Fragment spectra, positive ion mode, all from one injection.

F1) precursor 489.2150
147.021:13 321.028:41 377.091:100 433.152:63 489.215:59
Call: Neutral losses: C4H8 to 433.152. Ion formula probably C23H39O7P2+. This ion alone may not settle the call. (p = 0.80). Elutes at 2.2 min.

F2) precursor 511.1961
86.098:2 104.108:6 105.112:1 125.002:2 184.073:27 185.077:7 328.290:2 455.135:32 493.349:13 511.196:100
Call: Neutral losses: C4H8 to 455.135. By mass alone: 104.108 C5H14NO+. Often a marker: 104.108 (choline); isomers are possible. Elutes at 2.2 min.

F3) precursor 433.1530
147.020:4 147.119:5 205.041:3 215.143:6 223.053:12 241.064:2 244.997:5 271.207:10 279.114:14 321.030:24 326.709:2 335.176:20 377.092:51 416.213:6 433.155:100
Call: Neutral losses: C4H8 to 377.092, H3PO4 to 335.176. Elutes at 2.2 min.

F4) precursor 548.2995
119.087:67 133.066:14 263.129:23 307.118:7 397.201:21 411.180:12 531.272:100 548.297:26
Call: C33H42NO6+; most likely C33H38O6 as [M+NH4]+. No structure assigned. (p = 0.90). Elutes at 2.2 min.

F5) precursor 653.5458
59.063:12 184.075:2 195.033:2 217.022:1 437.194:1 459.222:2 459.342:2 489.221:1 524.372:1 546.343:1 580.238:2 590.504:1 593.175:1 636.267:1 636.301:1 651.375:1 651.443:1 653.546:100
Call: Ion formula probably C38H73N2O6+. This ion alone may not settle the call. Elutes at 2.4 min.

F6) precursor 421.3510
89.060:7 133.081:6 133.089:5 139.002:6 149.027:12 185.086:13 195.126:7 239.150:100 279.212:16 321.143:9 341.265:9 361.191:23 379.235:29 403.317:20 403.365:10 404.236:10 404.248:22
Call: Ion formula probably C23H49O6+. This scan alone may not settle the call. Elutes at 2.2 min.

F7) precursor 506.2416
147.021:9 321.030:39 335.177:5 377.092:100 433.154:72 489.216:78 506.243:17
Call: Neutral losses: NH3 to 489.216. C23H42NO7P2+; most likely C23H38O7P2 as [M+NH4]+. No structure assigned. (p = 0.81). Elutes at 2.2 min.
Chance of each structure for C23H38O7P2 [M+NH4]+: CC(C)(C)c1cc(C(C)(C)C)c(OP2OCC3(CO2)COP(=O)(O)OC3)c(C(C)(C)C)c1 (in silico) 18%; other 82%

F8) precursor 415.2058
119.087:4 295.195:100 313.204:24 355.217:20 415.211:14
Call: Tentative formulas, best first: C20H35N2O3S2+ (92% of fragment height). Elutes at 2.3 min.

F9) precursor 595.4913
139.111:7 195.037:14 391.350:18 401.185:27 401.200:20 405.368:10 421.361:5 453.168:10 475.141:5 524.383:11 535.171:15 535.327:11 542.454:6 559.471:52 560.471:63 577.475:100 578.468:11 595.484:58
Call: Neutral losses: NH3 to 578.468, 2 H2O to 559.471. Elutes at 2.4 min.

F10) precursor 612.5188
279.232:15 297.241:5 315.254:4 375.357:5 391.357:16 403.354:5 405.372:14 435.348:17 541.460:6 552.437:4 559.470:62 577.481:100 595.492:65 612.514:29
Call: C36H70NO6+; most likely C36H66O6 as [M+NH4]+. No structure assigned. (p = 0.86). Elutes at 2.4 min.

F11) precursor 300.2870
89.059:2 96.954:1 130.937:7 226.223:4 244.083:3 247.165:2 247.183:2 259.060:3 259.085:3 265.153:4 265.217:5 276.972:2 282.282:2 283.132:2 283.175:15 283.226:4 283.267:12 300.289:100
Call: Ion formula probably C18H38NO2+. Elutes at 2.5 min.

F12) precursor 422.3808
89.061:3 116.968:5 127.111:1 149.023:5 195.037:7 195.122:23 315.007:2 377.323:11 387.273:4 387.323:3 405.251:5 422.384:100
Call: Neutral losses: C2H7N to 377.323. By mass alone: 89.061 C4H9O2+. Elutes at 2.2 min.

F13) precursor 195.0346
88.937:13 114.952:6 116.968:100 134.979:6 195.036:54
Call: Likely inorganic or metal-containing ion. (p = 0.80). Elutes at 2.5 min.

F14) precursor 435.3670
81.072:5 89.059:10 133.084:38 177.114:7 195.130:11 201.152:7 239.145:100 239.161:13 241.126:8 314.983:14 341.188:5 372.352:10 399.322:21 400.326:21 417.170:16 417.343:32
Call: Ion formula probably C24H51O6+. This scan alone may not settle the call. Elutes at 2.6 min.

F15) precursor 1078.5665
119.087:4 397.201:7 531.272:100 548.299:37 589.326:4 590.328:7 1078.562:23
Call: Ion formula probably C66H80NO12+. This ion alone may not settle the call. Much of the strong signal is not assigned to this ion. Elutes at 2.2 min.

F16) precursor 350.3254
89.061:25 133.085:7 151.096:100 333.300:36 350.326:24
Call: Neutral losses: NH3 to 333.300. [M+NH4]+ of C19H40O4; a weak lead is 2-[2-(2-tridecoxyethoxy)ethoxy]ethanol, CCCCCCCCCCCCCOCCOCCOCCO or something close to it. Likely class: Organooxygen compounds. (p = 0.51). Elutes at 2.4 min.
Chance of each structure for C19H40O4 [M+NH4]+: 2-[2-(2-tridecoxyethoxy)ethoxy]ethanol, CCCCCCCCCCCCCOCCOCCOCCO 51%; other 49%

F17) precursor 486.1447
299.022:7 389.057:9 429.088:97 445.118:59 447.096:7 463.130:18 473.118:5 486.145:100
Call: Likely siloxane background ion. (p = 0.95). Elutes at 2.4 min.

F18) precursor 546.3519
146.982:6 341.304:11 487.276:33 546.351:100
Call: Ion formula probably C26H54NNaO7P+. This ion alone may not settle the call. Elutes at 2.3 min.

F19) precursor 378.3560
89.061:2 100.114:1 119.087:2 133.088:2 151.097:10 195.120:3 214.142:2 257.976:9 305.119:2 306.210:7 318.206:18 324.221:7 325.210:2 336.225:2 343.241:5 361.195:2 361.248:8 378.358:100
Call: Ion formula probably C21H48NO4+. The call may need more than this one scan. Elutes at 2.3 min.

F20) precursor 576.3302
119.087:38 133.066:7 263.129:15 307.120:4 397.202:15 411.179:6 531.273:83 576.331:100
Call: Neutral losses: C2H7N to 531.273. Tentative formulas, best first: C35H46NO6+ (97% of fragment height). Elutes at 2.3 min.

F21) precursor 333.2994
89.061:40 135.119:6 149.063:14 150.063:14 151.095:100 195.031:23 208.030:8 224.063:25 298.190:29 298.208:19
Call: The ion is C19H41O4+. This scan alone may not settle the call. Elutes at 2.4 min.

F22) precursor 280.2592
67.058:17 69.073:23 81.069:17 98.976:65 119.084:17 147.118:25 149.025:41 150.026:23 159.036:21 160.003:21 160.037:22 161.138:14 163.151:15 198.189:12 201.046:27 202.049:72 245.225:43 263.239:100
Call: Neutral losses: H2O + NH3 to 245.225. Ion formula probably C18H34NO+. Elutes at 2.2 min.

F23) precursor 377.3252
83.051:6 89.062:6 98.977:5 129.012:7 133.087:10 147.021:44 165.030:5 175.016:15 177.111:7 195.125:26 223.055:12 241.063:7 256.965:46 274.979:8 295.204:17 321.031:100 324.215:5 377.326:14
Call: Ion formula probably C21H45O5+. Elutes at 2.2 min.

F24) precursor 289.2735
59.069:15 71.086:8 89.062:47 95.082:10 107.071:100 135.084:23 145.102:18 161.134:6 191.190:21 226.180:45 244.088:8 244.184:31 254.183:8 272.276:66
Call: By mass alone: 107.071 C4H11O3+, 71.086 C5H11+. Elutes at 2.4 min.

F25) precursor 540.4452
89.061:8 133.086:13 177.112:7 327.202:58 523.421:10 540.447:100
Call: Neutral losses: NH3 to 523.421. C28H62NO8+; most likely C28H58O8 as [M+NH4]+. No structure assigned. (p = 0.87). Elutes at 2.5 min.
Chance of each structure for C28H58O8 [M+NH4]+: CCCCCCCCCCCCCCOCCOCCOCCOCCOCCOCCOCCO 26%; CCCCCCCCCCCCC(C)OCCOCCOCCOCCOCCOCCOCCO (in silico) 6%; other 68%

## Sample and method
Source: Homo sapiens
Sample metadata: clinical group: no significant arthralgia, stayed on therapy; treatment: aromatase inhibitor therapy; material: serum; time: 3 months; method: positive mode
Data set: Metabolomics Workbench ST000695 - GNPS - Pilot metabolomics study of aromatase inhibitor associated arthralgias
